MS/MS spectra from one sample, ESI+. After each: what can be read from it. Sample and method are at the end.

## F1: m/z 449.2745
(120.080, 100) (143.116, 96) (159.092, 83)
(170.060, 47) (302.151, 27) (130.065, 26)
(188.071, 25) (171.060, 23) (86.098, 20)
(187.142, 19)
Ion formula probably C23H37N4O5+. tR 254 s.
Annotated peaks: 302.151 C18H22O4+• | 188.071 C11H10NO2+ | 170.060 C11H8NO+ | 159.092 C10H11N2+ | 130.065 C9H8N+ | 120.080 C8H10N+

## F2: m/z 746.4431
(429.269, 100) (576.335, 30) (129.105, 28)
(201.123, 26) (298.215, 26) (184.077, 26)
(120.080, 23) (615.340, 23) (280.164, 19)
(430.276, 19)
By mass alone: 120.080 C8H10N+. Often a marker: 120.080 (phenylalanine immonium); isomers are possible. tR 278 s.

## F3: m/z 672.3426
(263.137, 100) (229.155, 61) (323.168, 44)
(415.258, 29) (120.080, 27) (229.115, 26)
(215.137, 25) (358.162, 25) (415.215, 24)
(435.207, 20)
By mass alone: 120.080 C8H10N+. Often a marker: 120.080 (phenylalanine immonium); isomers are possible. tR 257 s.

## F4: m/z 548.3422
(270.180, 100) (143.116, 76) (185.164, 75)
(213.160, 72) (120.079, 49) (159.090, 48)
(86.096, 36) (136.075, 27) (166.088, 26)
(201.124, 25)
Ion formula probably C28H46N5O6+. tR 256 s.
Annotated peaks: 270.180 C13H24N3O3+ | 201.124 C9H17N2O3+ | 185.164 C10H21N2O+ | 136.075 C8H10NO+ | 86.096 C5H12N+

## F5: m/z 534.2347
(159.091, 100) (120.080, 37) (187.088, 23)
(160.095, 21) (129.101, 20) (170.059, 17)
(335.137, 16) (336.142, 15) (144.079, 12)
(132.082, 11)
Likely formula C28H31N5O6 ([M+H]+, ion C28H32N5O6+). A better scan would help confirm this. tR 267 s.
Annotated peaks: 335.137 C20H19N2O3+ loss of C8H13N3O3 | 170.059 C11H8NO+ | 159.091 C10H11N2+ | 144.079 C10H10N+ | 129.101 C6H13N2O+ | 120.080 C8H10N+
Possible structures for C28H31N5O6 [M+H]+ (probability): CC(NC(=O)C1CCC(=O)N1)C(=O)NC(Cc1c[nH]c2ccccc12)C(=O)NC(Cc1ccccc1)C(=O)O (in silico): 0.13 | none of these: 0.87

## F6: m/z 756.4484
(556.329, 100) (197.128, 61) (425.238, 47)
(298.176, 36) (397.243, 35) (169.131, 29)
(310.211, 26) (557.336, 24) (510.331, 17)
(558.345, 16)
Not annotated. tR 266 s.

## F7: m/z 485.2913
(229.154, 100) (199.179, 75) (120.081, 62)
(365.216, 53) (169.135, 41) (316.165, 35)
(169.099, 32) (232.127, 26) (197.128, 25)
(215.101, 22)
By mass alone: 120.081 C8H10N+. Often a marker: 120.081 (phenylalanine immonium); isomers are possible. tR 269 s.

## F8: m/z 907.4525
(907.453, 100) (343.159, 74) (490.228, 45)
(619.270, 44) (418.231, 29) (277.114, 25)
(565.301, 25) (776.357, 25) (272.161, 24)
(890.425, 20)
Neutral losses: NH3 to 890.425. tR 248 s.

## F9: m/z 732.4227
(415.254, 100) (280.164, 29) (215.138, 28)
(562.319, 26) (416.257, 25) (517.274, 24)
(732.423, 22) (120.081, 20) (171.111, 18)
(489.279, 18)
By mass alone: 120.081 C8H10N+. Often a marker: 120.081 (phenylalanine immonium); isomers are possible. tR 251 s.

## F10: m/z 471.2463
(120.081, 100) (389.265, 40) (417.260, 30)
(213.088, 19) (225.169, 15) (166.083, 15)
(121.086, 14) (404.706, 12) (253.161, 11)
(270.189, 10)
Ion formula probably C24H36N2NaO6+. A better scan would help confirm this. tR 279 s.
Annotated peaks: 213.088 C12H14NaO2+ | 166.083 C7H13NNaO2+ | 120.081 C8H10N+

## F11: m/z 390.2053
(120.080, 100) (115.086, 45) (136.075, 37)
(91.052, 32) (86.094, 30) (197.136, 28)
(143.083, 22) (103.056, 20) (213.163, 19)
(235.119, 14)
Ion formula probably C25H28NO3+. Much of the strong signal is not assigned to this ion. tR 254 s.

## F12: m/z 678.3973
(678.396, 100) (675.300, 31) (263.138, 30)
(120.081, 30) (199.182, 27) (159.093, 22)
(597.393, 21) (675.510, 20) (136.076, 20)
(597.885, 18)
By mass alone: 120.081 C8H10N+. Often a marker: 120.081 (phenylalanine immonium); isomers are possible. tR 248 s.

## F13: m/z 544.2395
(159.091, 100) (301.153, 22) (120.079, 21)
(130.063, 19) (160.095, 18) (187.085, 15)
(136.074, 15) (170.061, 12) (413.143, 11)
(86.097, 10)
Likely formula C26H33N5O8 ([M+H]+, ion C26H34N5O8+). tR 255 s.
Annotated peaks: 187.085 C11H11N2O+ | 159.091 C10H11N2+ | 136.074 C6H8N4+• | 120.079 C8H10N+ | 86.097 C5H12N+

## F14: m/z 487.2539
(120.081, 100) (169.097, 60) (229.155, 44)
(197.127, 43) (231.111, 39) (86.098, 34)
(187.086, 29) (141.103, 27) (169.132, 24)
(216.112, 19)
Ion formula probably C25H35N4O6+. tR 267 s.
Annotated peaks: 216.112 C12H14N3O+ | 187.086 C11H11N2O+ | 169.132 C9H17N2O+ | 169.097 C8H13N2O2+ | 141.103 C7H13N2O+ | 120.081 C8H10N+

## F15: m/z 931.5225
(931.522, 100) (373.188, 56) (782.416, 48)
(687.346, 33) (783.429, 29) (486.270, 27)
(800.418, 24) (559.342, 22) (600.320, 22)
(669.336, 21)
Likely formula C44H70N10O12 ([M+H]+, ion C44H71N10O12+). tR 269 s.
Annotated peaks: 931.522 precursor | 800.418 C39H58N7O11+ loss of C5H13N3O | 782.416 C38H56N9O9+ loss of C6H15NO3 | 669.336 C36H49N2O10+ | 600.320 C22H46N7O12+ | 373.188 C20H21N8+

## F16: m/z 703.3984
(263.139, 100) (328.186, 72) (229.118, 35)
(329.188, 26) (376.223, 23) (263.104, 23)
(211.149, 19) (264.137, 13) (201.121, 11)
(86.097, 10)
Ion formula probably C35H55N6O9+. A better scan would help confirm this. tR 273 s.
Annotated peaks: 376.223 C20H30N3O4+ | 328.186 C15H26N3O5+ | 264.137 C18H18NO+ | 263.139 C14H19N2O3+ | 263.104 C14H11N6+ | 86.097 C5H12N+
Possible structures for C35H54N6O9 [M+H]+ (probability): CCC(C)C(NC(=O)C(N)CC(=O)O)C(=O)NC(C(=O)NC(C(=O)NC(Cc1ccccc1)C(=O)N1CCCC1C(=O)O)C(C)C)C(C)CC (in silico): 0.07 | CCC(C)C(NC(=O)C(CC(=O)O)NC(=O)C(NC(=O)C(N)C(C)C)C(C)CC)C(=O)NC(Cc1ccccc1)C(=O)N1CCCC1C(=O)O (in silico): 0.05 | none of these: 0.88

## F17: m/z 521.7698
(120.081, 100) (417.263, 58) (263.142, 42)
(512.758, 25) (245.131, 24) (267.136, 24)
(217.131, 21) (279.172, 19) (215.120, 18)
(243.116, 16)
By mass alone: 120.081 C8H10N+. Often a marker: 120.081 (phenylalanine immonium); isomers are possible. tR 271 s.

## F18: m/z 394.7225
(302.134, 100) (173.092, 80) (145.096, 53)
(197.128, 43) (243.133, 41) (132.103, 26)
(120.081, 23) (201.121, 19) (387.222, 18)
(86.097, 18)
By mass alone: 145.096 C6H13N2O2+. tR 251 s.

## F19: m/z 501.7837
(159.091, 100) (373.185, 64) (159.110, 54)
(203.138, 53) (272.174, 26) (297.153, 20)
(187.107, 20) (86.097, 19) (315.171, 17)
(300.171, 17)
By mass alone: 159.091 C10H11N2+, 86.097 C5H12N+. Often a marker: 159.091 (tryptophan immonium), 86.097 (leucine or isoleucine immonium); isomers are possible. tR 265 s.

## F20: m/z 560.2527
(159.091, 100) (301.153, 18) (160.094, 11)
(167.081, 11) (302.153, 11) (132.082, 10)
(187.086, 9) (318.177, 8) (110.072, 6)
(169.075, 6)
Likely formula C27H37N5O6S ([M+H]+, ion C27H38N5O6S+). tR 276 s.
Annotated peaks: 187.086 C11H11N2O+ | 167.081 C8H11N2O2+ | 159.091 C10H11N2+ | 110.072 C5H8N3+

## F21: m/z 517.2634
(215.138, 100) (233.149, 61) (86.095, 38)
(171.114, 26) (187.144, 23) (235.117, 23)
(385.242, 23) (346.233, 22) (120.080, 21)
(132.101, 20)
By mass alone: 120.080 C8H10N+. Often a marker: 120.080 (phenylalanine immonium); isomers are possible. tR 248 s.

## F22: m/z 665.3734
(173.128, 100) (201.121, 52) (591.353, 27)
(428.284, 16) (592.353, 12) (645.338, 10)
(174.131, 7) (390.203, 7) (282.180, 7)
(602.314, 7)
By mass alone: 173.128 C8H17N2O2+. tR 283 s.

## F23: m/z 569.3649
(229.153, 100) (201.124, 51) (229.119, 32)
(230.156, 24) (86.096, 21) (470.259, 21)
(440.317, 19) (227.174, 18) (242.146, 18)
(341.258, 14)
Ion formula probably C27H49N6O7+. A better scan would help confirm this. tR 280 s.
Annotated peaks: 470.259 C21H36N5O7+ loss of C6H13N | 341.258 C22H33N2O+ | 242.146 C6H20N5O5+ | 229.119 C11H13N6+ | 86.096 C5H12N+

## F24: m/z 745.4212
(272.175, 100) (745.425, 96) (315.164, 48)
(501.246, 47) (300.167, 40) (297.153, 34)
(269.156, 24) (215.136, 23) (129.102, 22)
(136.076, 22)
Ion formula probably C36H57N8O9+. A better scan would help confirm this. tR 261 s.
Annotated peaks: 745.425 precursor | 501.246 C28H37O8+ | 315.164 C12H27O9+ | 300.167 C12H22N5O4+ | 297.153 C12H25O8+ | 272.175 C16H22N3O+ | 269.156 C7H21N6O5+ | 136.076 C8H10NO+ | 129.102 C6H13N2O+

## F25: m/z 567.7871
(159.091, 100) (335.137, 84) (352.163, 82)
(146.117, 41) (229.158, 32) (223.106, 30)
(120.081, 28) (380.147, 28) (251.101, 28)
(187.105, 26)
By mass alone: 159.091 C10H11N2+, 120.081 C8H10N+. Often a marker: 159.091 (tryptophan immonium), 120.081 (phenylalanine immonium); isomers are possible. tR 259 s.

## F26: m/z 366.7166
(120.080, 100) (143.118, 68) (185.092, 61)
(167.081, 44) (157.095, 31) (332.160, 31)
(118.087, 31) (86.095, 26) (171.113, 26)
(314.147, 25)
By mass alone: 143.118 C7H15N2O+, 120.080 C8H10N+. Often a marker: 120.080 (phenylalanine immonium); isomers are possible. tR 255 s.

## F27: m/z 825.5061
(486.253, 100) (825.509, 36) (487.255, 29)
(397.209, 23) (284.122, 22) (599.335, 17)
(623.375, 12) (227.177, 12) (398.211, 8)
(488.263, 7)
Ion formula probably C39H69N8O11+. tR 254 s.
Annotated peaks: 825.509 precursor | 599.335 C22H47N8O11+ | 488.263 C27H38NO7+ | 397.209 C19H25N8O2+

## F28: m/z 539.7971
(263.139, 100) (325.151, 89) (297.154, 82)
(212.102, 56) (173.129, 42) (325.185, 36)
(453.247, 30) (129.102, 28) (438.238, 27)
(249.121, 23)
By mass alone: 129.102 C6H13N2O+. tR 249 s.

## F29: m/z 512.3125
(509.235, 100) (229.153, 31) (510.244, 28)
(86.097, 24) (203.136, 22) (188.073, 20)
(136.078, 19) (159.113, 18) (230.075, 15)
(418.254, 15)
By mass alone: 159.113 C7H15N2O2+, 86.097 C5H12N+. Often a marker: 86.097 (leucine or isoleucine immonium); isomers are possible. tR 267 s.

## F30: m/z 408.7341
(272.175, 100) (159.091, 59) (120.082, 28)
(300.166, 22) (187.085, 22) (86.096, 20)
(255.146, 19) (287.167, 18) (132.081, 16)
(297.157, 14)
By mass alone: 159.091 C10H11N2+, 86.096 C5H12N+. Often a marker: 159.091 (tryptophan immonium), 86.096 (leucine or isoleucine immonium); isomers are possible. tR 258 s.

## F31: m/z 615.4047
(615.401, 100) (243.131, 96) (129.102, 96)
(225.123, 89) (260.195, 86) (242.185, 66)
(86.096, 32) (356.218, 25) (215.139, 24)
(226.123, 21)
By mass alone: 129.102 C6H13N2O+, 86.096 C5H12N+. Often a marker: 86.096 (leucine or isoleucine immonium); isomers are possible. tR 251 s.

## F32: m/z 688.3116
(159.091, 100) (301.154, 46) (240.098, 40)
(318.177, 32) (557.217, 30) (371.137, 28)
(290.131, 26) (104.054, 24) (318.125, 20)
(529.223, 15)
By mass alone: 159.091 C10H11N2+. Often a marker: 159.091 (tryptophan immonium); isomers are possible. tR 266 s.

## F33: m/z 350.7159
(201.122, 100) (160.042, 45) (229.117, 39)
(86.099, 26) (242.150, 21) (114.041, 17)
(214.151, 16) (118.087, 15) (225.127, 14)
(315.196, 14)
By mass alone: 118.087 C5H12NO2+. tR 269 s.

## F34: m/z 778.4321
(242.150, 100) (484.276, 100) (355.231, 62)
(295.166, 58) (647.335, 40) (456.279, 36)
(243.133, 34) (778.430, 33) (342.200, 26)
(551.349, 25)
Likely formula C37H59N7O11 ([M+H]+, ion C37H60N7O11+). tR 251 s.
Annotated peaks: 778.430 precursor | 551.349 C34H43N6O+ | 355.231 C16H35O8+ | 295.166 C16H19N6+ | 243.133 C11H19N2O4+

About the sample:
Organism: Homo sapiens
MS platform: maXis
Method: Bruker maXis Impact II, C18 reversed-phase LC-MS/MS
Material: sputum
Clinical group: cystic fibrosis
Extract: ethyl acetate and methanol
Title: Longitudinal CF Sputum Samples
